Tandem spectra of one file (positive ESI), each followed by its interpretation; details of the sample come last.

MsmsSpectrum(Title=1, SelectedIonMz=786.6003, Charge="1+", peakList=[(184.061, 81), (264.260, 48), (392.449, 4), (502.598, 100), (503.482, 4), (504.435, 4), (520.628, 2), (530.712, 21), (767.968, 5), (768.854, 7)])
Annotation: Ion formula probably C44H85NO8P+. Retention time: 4132 s.

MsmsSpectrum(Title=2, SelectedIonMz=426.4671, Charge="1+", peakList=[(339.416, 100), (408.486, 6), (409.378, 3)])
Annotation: Ion formula probably C28H60NO+. Much of the strong signal is not assigned to this ion. Retention time: 4088 s.

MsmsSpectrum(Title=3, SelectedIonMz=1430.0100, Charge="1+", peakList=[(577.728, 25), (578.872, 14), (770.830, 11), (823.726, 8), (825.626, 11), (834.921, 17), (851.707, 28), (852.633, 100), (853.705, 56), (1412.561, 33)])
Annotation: Ion formula probably C79H147O17P2+. Another ion of the same compound would help confirm this. Much of the strong signal is not assigned to this ion. Retention time: 4089 s.

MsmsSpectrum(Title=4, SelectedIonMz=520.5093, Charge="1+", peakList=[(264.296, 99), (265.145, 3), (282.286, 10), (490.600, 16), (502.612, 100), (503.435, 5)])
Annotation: Ion formula probably C34H66NO2+. Much of the strong signal is not assigned to this ion. Retention time: 4108 s.

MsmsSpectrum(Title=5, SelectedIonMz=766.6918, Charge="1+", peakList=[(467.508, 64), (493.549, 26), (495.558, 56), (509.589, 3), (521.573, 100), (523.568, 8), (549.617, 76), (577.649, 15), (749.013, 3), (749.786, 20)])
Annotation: Ion formula probably C47H92NO6+. Retention time: 4115 s.

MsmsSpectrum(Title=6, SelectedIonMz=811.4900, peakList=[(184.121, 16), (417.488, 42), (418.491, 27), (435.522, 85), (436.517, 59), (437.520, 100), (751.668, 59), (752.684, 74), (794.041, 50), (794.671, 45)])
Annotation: Ion formula probably C42H77KO10P+. Another ion of the same compound would help confirm this. Much of the strong signal is not assigned to this ion. Retention time: 4049 s.

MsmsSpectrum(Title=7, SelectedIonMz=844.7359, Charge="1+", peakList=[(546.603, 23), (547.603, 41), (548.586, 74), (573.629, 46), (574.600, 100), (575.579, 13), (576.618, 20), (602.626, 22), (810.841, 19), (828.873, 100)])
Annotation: Ion formula probably C53H98NO6+. A better scan would help confirm this. Retention time: 4140 s.

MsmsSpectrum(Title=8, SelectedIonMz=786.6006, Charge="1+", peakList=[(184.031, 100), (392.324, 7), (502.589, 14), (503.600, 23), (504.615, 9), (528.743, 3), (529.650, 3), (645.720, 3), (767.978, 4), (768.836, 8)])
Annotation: Ion formula probably C44H85NO8P+. Retention time: 4070 s.

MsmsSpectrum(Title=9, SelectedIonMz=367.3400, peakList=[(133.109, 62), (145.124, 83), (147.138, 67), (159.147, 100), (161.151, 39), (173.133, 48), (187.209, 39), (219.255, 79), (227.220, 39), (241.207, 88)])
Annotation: Low-mass fragments fit 147.138 C8H19O2+. Formula: undetermined. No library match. Retention time: 4125 s.

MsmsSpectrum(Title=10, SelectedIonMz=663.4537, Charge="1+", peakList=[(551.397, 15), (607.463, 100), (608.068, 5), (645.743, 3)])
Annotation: Likely Tris(2,4-di-tert-butylphenyl)phosphate, CC(C)(C)c1ccc(OP(=O)(Oc2ccc(C(C)(C)C)cc2C(C)(C)C)Oc2ccc(C(C)(C)C)cc2C(C)(C)C)c(C(C)(C)C)c1 (C42H63O4P, [M+H]+). A better scan would help confirm this. Retention time: 4094 s.
Candidates for C42H63O4P [M+H]+, with the chance of each: Tris(2,4-di-tert-butylphenyl)phosphate, CC(C)(C)c1ccc(OP(=O)(Oc2ccc(C(C)(C)C)cc2C(C)(C)C)Oc2ccc(C(C)(C)C)cc2C(C)(C)C)c(C(C)(C)C)c1: 0.74 | tris(3,5-ditert-butylphenyl) phosphate, CC(C)(C)c1cc(OP(=O)(Oc2cc(C(C)(C)C)cc(C(C)(C)C)c2)Oc2cc(C(C)(C)C)cc(C(C)(C)C)c2)cc(C(C)(C)C)c1: 0.04 | something else: 0.22

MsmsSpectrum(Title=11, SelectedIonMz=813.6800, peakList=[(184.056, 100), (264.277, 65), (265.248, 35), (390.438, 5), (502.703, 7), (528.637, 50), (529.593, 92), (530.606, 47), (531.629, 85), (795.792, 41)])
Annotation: Ion formula C47H94N2O6P+; adduct and structure open. A better scan would help confirm this. Retention time: 4141 s.

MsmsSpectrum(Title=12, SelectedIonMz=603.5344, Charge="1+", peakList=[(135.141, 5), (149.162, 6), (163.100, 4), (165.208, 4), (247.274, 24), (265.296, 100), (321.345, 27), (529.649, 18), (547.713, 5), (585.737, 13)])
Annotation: Ion formula C39H71O4+; adduct and structure open. A better scan would help confirm this. Retention time: 4060 s.

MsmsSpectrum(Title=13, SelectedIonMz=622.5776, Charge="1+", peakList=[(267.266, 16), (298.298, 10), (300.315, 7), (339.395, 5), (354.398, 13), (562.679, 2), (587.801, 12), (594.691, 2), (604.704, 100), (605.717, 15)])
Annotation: Ion formula probably C39H76NO4+. A better scan would help confirm this. Retention time: 3992 s.

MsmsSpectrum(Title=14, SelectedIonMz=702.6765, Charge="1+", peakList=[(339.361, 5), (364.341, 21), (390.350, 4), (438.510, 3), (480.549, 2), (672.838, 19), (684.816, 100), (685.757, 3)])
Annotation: Ion formula C46H88NO3+; adduct and structure open. A better scan would help confirm this. Much of the strong signal is not assigned to this ion. Retention time: 3993 s.

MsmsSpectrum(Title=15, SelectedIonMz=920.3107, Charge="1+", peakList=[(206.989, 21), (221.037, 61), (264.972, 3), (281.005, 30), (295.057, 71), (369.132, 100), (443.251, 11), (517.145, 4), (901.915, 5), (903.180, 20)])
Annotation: Likely siloxane background ion. A better scan would help confirm this. Retention time: 4040 s.

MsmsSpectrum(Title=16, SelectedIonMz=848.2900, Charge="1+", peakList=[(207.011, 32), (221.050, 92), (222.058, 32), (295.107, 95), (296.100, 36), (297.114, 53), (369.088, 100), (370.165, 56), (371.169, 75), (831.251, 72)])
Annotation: Likely siloxane background ion. A better scan would help confirm this. Retention time: 3985 s.

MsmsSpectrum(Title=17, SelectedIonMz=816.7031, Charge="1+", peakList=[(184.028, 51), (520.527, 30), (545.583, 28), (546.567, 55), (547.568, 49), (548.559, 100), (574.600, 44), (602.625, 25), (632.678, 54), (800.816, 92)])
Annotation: Ion formula probably C47H96N2O6P+. What was isolated is the M+1 isotope of that ion. Retention time: 4103 s.

MsmsSpectrum(Title=18, SelectedIonMz=391.2844, Charge="1+", peakList=[(71.085, 14, "C5H11+"), (113.096, 27, "C7H13O+"), (149.029, 86), (167.049, 14, "C12H7O+"), (261.036, 20), (279.194, 100, "C17H27O3+"), (373.428, 5), (391.290, 4)])
Annotation: Ion C24H39O4+, likely [M+H]+ of C24H38O4; structure open. Retention time: 4092 s.
Candidates for C24H38O4 [M+H]+, with the chance of each: Dioctyl Phthalate, CCCCCCCCOC(=O)c1ccccc1C(=O)OCCCCCCCC: 0.13 | (4-butyl-2-heptanoyloxyphenyl) heptanoate, CCCCCCC(=O)Oc1ccc(CCCC)cc1OC(=O)CCCCCC: 0.04 | (3-butyl-2-heptanoyloxyphenyl) heptanoate, CCCCCCC(=O)Oc1cccc(CCCC)c1OC(=O)CCCCCC: 0.03 | something else: 0.80

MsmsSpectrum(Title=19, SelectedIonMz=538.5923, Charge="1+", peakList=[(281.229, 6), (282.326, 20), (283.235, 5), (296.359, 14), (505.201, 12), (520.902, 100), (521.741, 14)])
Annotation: Ion formula probably C36H76NO+. Retention time: 4062 s.

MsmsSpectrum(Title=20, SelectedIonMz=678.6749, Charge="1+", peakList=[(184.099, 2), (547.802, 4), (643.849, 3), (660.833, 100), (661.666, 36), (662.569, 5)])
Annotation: Ion formula probably C44H88NO3+. A better scan would help confirm this. Much of the strong signal is not assigned to this ion. Retention time: 4046 s.

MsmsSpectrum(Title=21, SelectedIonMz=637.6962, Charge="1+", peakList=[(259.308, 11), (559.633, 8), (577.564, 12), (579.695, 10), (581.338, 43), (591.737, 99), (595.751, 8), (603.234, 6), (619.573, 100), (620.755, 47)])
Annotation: Likely inorganic or metal-containing ion. Retention time: 4136 s.

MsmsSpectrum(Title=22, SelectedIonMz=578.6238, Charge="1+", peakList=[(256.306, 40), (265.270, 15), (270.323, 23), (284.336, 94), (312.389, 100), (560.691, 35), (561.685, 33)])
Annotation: Ion formula probably C39H80NO+. A better scan would help confirm this. Retention time: 4067 s.

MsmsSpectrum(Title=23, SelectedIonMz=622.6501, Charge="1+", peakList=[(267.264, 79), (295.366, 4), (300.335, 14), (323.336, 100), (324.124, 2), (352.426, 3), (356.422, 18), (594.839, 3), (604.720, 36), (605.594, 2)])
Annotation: Ion formula probably C41H84NO2+. A better scan would help confirm this. Much of the strong signal is not assigned to this ion. Retention time: 4090 s.

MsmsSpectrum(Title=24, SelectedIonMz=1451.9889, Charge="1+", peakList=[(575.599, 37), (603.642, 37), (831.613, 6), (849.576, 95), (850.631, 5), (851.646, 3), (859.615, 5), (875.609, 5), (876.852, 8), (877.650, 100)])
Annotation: Ion formula probably C79H146NaO17P2+. A better scan would help confirm this. Much of the strong signal is not assigned to this ion. Retention time: 4035 s.

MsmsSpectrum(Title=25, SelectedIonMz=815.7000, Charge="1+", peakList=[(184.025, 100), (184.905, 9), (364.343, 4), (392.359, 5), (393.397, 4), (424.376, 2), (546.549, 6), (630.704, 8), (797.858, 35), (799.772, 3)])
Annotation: Ion formula probably C47H96N2O6P+. Retention time: 4107 s.

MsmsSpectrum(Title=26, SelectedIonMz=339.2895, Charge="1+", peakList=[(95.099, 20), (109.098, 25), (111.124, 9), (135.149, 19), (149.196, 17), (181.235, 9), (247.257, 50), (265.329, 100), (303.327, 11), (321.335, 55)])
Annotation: Ion formula C21H39O3+; adduct and structure open. A better scan would help confirm this. Much of the strong signal is not assigned to this ion. Retention time: 3991 s.

MsmsSpectrum(Title=27, SelectedIonMz=788.6200, Charge="1+", peakList=[(184.036, 100, "C4H11NO5P+"), (184.944, 7), (517.606, 3), (519.520, 18), (521.555, 4), (545.557, 7), (603.603, 27), (770.040, 3), (770.845, 4), (771.715, 5)])
Annotation: Ion formula probably C44H87NO8P+. A better scan would help confirm this. Retention time: 4070 s.

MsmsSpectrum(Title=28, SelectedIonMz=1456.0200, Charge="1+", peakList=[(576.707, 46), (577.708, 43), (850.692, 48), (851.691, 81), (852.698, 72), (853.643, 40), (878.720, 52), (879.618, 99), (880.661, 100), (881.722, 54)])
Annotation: Ion formula probably C81H149O17P2+. Another ion of the same compound would help confirm this. Much of the strong signal is not assigned to this ion. Retention time: 4006 s.

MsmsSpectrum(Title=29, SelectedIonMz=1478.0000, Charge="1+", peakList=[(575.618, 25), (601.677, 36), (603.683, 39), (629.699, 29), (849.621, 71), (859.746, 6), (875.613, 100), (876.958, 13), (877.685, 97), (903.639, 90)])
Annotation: Ion formula probably C81H148NaO17P2+. A better scan would help confirm this. Much of the strong signal is not assigned to this ion. Retention time: 4018 s.

MsmsSpectrum(Title=30, SelectedIonMz=688.6223, Charge="1+", peakList=[(95.086, 100, "C7H11+"), (97.101, 49, "C7H13+"), (105.070, 14, "C8H9+"), (109.101, 69, "C8H13+"), (111.117, 25, "C8H15+"), (123.117, 45, "C9H15+"), (137.133, 32, "C10H17+"), (151.149, 9), (165.165, 9), (267.269, 10, "C18H35O+")])
Annotation: Ion formula probably C44H82NO4+. Retention time: 4143 s.

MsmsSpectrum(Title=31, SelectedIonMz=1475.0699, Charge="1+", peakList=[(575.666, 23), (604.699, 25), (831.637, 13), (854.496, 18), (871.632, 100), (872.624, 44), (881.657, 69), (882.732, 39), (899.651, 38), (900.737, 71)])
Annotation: Ion formula probably C81H154NO17P2+. Much of the strong signal is not assigned to this ion. Retention time: 4073 s.

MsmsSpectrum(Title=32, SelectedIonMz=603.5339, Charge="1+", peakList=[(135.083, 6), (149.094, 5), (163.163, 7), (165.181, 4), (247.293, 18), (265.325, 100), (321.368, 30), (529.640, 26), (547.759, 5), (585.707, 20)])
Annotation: Ion formula C39H71O4+; adduct and structure open. A better scan would help confirm this. Retention time: 4001 s.

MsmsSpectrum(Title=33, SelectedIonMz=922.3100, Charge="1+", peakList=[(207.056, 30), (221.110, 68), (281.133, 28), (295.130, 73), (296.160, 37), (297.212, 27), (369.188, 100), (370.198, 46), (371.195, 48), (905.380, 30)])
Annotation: Likely siloxane background ion. A better scan would help confirm this. Retention time: 4041 s.

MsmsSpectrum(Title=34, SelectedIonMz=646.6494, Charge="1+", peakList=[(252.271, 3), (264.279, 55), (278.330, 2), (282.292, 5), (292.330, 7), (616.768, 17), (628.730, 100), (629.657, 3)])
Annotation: Ion formula C43H84NO2+; adduct and structure open. A better scan would help confirm this. Much of the strong signal is not assigned to this ion. Retention time: 4001 s.

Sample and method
Source: Homo sapiens
Mass spectrometer: LTQ Orbitrap Velos
Preparation in this study: MPLEx chloroform/methanol extraction of cells; lipid (organic) phase dried and analysed by reversed-phase LC-MS/MS on LTQ Orbitrap Velos, positive mode, HSS T3 column.
Method: lipidomics, positive mode, LC-MS/MS, LTQ Orbitrap Velos
Treatment: icMERS-CoV infection
Material: primary human airway epithelial cells
Extract: MPLEx chloroform/methanol, lipid phase
Time: 12 h
Title: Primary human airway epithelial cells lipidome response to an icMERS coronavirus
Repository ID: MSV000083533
